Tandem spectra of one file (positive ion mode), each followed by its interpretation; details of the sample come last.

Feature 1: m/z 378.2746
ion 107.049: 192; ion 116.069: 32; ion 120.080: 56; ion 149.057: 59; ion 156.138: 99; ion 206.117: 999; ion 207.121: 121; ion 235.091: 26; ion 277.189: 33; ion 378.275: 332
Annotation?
Assigned ions: 206.117 C12H16NO2+, 156.138 C9H18NO+, 120.080 C8H10N+, 107.049 C7H7O+. C21H36N3O3+; most likely C21H35N3O3 as [M+H]+. No structure assigned. Retention 3.3 min.
Ranked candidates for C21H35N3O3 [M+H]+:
  CCCCC(=O)NCCCCNCCCNC(=O)CCc1ccc(O)cc1 (in silico) 14%
  not listed 86%

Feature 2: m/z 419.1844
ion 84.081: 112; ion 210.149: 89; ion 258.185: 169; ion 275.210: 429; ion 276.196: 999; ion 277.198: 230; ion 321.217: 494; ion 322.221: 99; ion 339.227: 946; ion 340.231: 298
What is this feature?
Formula candidates: C18H31N2O7S+ 0.15. Mass differences fit SO3 to 339.227. Fragments with one fitting formula: 84.081 C5H10N+. Retention 2.8 min.

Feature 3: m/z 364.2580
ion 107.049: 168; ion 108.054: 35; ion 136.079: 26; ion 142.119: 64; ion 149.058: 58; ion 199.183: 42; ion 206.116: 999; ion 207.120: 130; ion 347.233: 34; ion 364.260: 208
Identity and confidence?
Main product ions: 206.116 C12H16NO2+, 107.049 C7H7O+. C20H34N3O3+; most likely C20H33N3O3 as [M+H]+. No structure assigned. Retention 2.9 min.
Ranked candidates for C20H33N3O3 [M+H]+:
  CCCC(=O)NCCCCNCCCNC(=O)CCc1ccc(O)cc1 (in silico) 17%
  not listed 83%

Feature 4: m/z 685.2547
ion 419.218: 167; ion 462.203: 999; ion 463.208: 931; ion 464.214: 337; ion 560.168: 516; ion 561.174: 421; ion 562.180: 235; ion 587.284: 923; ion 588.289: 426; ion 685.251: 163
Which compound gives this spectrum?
Fragment formulas: 587.284 C33H39N4O6+, 561.174 C31H29O10+, 560.168 C26H30N3O9S+. C33H41N4O10S+; most likely C33H40N4O10S as [M+H]+. No structure assigned. Retention 3.6 min.

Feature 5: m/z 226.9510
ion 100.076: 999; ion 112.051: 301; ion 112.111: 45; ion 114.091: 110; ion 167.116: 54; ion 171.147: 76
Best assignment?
No confident match or formula. Retention 0.2 min.

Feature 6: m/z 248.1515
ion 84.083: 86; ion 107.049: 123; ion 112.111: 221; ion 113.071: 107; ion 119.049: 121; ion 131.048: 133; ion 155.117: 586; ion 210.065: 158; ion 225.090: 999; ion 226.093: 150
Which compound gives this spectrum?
Fragments with one fitting formula: 112.111 C7H14N+. Retention 3.0 min.

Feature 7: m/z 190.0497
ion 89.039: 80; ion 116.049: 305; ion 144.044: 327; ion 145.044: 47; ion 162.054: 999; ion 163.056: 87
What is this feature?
[M+H]+ of C10H7NO3; best candidate, uncertain: Kynurenic acid, O=C(O)c1cc(=O)c2ccccc2[nH]1. Retention 1.4 min.
Ranked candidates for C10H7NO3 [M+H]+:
  Kynurenic acid, O=C(O)c1cc(=O)c2ccccc2[nH]1 59%
  8-hydroxy-2-quinolinecarboxylic acid, O=C(O)c1ccc2cccc(O)c2n1 5%
  not listed 36%

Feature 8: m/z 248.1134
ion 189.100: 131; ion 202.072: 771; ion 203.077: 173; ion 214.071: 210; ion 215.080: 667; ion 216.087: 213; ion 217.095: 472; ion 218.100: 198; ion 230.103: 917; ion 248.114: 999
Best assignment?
C11H14N5O2+; most likely C11H13N5O2 as [M+H]+. No structure assigned. Retention 0.9 min.
Ranked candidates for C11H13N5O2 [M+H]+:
  CC(CO)c1cn2c3nc[nH]c3c(=O)n(C)c2n1 (in silico) 17%
  not listed 83%

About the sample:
Organism or sample type: Mus musculus
MS platform: impact
Method: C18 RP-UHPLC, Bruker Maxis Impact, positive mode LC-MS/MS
